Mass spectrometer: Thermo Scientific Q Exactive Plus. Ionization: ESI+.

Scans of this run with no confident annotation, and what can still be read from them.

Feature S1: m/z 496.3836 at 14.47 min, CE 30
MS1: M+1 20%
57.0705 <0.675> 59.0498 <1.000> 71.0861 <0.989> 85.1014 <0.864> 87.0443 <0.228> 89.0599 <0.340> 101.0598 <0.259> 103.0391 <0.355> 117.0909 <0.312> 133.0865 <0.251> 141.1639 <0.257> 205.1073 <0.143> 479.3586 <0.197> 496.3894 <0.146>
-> Ion formula probably C25H54NO8+.

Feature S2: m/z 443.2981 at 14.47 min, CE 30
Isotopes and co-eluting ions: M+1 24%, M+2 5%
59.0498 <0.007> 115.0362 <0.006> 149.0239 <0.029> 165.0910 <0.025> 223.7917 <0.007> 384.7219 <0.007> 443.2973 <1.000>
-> Ion formula probably C22H44NaO7+. Another ion of the same compound would help confirm this.

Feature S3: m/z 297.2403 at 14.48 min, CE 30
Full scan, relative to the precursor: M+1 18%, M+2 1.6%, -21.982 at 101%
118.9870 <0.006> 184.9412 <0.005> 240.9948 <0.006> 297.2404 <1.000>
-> Composition C16H34NaO3+; not identified further. Another ion of the same compound would help confirm this.

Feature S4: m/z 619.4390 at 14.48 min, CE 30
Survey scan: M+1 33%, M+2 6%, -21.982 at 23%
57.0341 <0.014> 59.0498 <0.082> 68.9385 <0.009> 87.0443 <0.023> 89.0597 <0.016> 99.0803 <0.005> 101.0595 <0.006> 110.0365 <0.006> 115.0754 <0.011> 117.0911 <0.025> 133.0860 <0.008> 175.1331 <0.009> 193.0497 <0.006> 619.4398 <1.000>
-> Ion C31H64NaO10+, likely [M+Na]+ of C31H64O10; structure open. Class: Organooxygen compounds. Another ion of the same compound would help confirm this.

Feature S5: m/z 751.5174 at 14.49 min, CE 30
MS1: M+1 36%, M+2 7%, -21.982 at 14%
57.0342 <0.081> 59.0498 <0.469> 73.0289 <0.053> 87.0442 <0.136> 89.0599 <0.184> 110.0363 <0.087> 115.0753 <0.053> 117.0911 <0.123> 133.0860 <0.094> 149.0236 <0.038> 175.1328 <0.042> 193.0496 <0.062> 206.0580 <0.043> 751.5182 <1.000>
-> Ion formula probably C37H76NaO13+. Another ion of the same compound would help confirm this.

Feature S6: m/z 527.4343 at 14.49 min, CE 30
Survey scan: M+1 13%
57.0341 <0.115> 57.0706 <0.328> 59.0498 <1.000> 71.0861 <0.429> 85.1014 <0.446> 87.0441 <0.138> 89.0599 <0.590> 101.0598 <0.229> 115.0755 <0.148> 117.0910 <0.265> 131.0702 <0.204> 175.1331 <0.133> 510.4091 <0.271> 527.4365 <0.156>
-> Ion C27H60NO8+, likely [M+NH4]+ of C27H56O8; structure open. The selected precursor is its M+1 isotope peak.

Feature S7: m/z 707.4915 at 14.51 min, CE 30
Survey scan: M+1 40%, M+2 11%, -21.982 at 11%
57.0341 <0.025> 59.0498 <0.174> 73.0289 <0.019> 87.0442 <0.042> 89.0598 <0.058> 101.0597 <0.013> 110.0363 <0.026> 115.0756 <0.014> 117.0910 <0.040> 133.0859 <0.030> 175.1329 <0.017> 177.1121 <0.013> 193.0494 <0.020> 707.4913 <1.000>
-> Ion formula probably C35H72NaO12+. Another ion of the same compound would help confirm this.

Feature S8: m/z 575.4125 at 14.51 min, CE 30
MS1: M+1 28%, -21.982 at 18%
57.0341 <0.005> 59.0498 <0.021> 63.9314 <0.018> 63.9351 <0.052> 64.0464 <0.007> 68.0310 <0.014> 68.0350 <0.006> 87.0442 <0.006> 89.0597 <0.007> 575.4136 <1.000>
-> Composition C29H60NaO9+; not identified further. Another ion of the same compound would help confirm this.

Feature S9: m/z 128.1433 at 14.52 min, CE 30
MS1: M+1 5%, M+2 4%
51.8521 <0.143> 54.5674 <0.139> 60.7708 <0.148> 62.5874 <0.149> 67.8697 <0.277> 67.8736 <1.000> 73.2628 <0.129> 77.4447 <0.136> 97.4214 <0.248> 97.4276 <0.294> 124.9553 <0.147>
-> Ion formula probably C8H18N+. This scan alone may not settle the call. Much of the strong signal is not assigned to this ion.

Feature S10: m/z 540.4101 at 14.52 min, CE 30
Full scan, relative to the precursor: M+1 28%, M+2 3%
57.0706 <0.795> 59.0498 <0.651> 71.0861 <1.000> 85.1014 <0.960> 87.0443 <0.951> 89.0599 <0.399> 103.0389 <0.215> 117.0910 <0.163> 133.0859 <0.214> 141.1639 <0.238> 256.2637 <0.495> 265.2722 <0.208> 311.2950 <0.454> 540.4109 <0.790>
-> Ion formula probably C27H58NO9+.

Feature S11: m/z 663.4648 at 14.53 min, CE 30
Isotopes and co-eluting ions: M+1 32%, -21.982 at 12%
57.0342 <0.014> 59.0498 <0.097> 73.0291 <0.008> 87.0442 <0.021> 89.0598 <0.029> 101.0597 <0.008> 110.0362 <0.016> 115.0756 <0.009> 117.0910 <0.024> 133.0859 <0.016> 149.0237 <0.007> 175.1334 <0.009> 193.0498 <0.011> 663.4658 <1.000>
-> Ion C33H68NaO11+, likely [M+Na]+ of C33H68O11; structure open. Class: Organooxygen compounds. Another ion of the same compound would help confirm this.

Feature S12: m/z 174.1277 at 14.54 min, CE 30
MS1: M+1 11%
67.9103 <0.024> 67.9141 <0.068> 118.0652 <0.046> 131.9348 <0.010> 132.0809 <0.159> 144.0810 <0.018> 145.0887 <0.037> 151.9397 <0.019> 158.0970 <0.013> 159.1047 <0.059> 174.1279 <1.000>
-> Peaks explained: 144.0810 C10H10N+, 132.0809 C9H10N+, 118.0652 C8H8N+. Tentatively 2,2,4-Trimethyl-1,2-dihydroquinoline, CC1=CC(C)(C)Nc2ccccc21 or a related isomer (C12H15N, [M+H]+). Class: Quinolines and derivatives.
Structure candidates for C12H15N [M+H]+, most likely first: 42% 2,2,4-Trimethyl-1,2-dihydroquinoline, CC1=CC(C)(C)Nc2ccccc21; 58% none of these

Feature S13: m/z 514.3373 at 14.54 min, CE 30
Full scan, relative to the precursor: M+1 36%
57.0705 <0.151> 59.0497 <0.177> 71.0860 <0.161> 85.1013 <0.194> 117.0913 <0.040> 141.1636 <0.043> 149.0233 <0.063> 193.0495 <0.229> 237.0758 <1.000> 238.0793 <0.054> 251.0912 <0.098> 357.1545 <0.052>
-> Assigned ions: 237.0758 C12H13O5+, 193.0495 C10H9O4+, 85.1013 C6H13+, 59.0497 C3H7O+. Ion formula probably C27H48NO8+.

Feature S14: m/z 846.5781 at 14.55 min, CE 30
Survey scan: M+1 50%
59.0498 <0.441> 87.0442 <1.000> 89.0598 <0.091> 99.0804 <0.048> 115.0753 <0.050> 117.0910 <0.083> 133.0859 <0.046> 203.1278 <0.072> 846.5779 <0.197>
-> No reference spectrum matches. No confident formula. Small ions: 117.0910 C6H13O2+, 115.0753 C6H11O2+, 89.0598 C4H9O2+, 87.0442 C4H7O2+, 59.0498 C3H7O+.

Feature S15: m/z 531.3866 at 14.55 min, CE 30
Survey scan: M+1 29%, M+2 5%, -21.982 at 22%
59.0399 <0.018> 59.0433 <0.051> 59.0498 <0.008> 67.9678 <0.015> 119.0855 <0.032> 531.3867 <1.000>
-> Composition C27H56NaO8+; not identified further. Another ion of the same compound would help confirm this.

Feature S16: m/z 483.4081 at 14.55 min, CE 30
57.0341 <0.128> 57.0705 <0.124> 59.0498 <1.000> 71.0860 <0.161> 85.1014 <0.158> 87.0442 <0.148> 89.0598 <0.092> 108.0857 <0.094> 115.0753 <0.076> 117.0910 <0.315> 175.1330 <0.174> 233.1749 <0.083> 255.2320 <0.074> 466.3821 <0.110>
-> Ion C25H56NO7+, likely [M+NH4]+ of C25H52O7; structure open. Class: Organooxygen compounds. The selected precursor is its M+1 isotope peak. The spectrum may be mixed.

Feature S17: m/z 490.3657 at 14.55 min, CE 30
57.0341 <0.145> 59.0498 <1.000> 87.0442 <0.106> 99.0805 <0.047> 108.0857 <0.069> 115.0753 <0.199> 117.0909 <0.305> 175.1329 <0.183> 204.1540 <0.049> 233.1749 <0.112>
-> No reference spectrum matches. No confident formula. Small ions: 117.0909 C6H13O2+, 115.0753 C6H11O2+, 87.0442 C4H7O2+, 59.0498 C3H7O+, 57.0341 C3H5O+.

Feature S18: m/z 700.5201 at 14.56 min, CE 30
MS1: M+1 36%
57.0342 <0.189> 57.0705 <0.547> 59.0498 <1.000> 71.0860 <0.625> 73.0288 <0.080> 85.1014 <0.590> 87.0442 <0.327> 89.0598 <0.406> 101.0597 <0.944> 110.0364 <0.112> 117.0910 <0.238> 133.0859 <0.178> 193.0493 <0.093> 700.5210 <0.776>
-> Assigned ions: 101.0597 C5H9O2+, 59.0498 C3H7O+. Ion C35H74NO12+, likely [M+NH4]+ of C35H70O12; structure open.

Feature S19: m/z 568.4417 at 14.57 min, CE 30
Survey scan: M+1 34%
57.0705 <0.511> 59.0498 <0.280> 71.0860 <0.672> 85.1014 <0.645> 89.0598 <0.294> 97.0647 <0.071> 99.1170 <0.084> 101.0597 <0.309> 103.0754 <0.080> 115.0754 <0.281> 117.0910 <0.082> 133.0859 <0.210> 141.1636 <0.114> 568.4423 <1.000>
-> Ion C29H62NO9+, likely [M+NH4]+ of C29H58O9; structure open.

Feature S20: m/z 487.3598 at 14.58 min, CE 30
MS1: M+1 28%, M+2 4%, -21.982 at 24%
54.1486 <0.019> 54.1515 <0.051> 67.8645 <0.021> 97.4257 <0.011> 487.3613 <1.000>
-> Composition C25H52NaO7+; not identified further. Another ion of the same compound would help confirm this.

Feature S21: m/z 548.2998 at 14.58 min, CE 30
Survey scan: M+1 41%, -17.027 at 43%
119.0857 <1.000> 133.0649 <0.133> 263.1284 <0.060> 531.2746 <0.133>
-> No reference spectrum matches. Tentative formulas, best first: C33H42NO6+ 0.74. Under C33H42NO6+: peaks explained: 531.2746 C33H39O6+, 263.1284 C15H19O4+, 133.0649 C9H9O+, 119.0857 C9H11+. Mass differences fit NH3 to 531.2746.

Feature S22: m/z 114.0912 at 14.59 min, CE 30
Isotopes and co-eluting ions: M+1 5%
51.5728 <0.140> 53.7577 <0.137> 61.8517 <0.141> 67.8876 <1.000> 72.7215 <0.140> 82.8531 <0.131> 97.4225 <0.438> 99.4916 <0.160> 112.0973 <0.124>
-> Ion formula probably C6H12NO+. This scan alone may not settle the call. Much of the strong signal is not assigned to this ion.

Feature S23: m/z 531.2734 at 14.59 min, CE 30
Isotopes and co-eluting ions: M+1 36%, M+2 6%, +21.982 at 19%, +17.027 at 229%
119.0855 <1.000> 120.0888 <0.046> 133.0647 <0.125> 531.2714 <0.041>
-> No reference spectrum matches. Tentative formulas, best first: C33H39O6+ 0.54; C25H43N2O8S+ 0.23. Small ions: 119.0855 C9H11+.

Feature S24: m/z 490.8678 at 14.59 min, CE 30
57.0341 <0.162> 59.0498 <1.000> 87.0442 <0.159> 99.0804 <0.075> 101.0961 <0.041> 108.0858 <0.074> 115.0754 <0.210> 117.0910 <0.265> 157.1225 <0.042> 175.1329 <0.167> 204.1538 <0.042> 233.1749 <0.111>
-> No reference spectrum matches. No confident formula. Small ions: 117.0910 C6H13O2+, 115.0754 C6H11O2+, 99.0804 C6H11O+, 87.0442 C4H7O2+, 59.0498 C3H7O+, 57.0341 C3H5O+. The spectrum may be mixed.

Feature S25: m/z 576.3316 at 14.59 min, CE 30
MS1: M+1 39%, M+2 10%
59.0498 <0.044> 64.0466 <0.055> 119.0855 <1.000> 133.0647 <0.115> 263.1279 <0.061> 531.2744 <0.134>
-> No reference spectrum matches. Tentative formulas, best first: C35H46NO6+ 0.72. Under C35H46NO6+: fragment formulas: 531.2744 C33H39O6+, 133.0647 C9H9O+, 119.0855 C9H11+. Mass differences fit C2H7N to 531.2744.

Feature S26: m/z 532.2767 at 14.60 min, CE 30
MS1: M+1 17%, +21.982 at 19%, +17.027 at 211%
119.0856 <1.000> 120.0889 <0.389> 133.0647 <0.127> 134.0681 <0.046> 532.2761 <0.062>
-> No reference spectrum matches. No confident formula. Small ions: 119.0856 C9H11+.

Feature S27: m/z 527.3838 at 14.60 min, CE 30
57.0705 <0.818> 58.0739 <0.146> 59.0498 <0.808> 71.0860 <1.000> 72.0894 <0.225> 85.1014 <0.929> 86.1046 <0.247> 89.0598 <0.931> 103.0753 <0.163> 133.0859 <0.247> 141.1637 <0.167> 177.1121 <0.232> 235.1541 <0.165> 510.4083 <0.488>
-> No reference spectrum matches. No confident formula. Small ions: 141.1637 C10H21+, 103.0753 C5H11O2+, 89.0598 C4H9O2+, 85.1014 C6H13+, 71.0860 C5H11+, 59.0498 C3H7O+, 57.0705 C4H9+. The spectrum may be mixed.

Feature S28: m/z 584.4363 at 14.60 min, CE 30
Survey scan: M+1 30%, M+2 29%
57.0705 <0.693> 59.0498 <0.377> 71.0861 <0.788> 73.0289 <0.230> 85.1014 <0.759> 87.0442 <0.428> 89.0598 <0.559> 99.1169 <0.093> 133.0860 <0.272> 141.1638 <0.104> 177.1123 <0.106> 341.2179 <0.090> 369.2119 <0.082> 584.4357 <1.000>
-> Assigned ions: 85.1014 C6H13+, 71.0861 C5H11+, 57.0705 C4H9+. Ion C29H62NO10+, likely [M+NH4]+ of C29H58O10; structure open.

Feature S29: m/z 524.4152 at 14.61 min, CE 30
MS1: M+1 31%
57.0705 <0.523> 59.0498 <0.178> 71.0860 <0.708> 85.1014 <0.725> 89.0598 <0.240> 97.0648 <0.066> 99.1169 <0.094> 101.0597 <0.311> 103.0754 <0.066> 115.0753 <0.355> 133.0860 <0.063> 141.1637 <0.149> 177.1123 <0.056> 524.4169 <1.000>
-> Fragments: 85.1014 C6H13+, 71.0860 C5H11+. Ion formula probably C27H58NO8+.
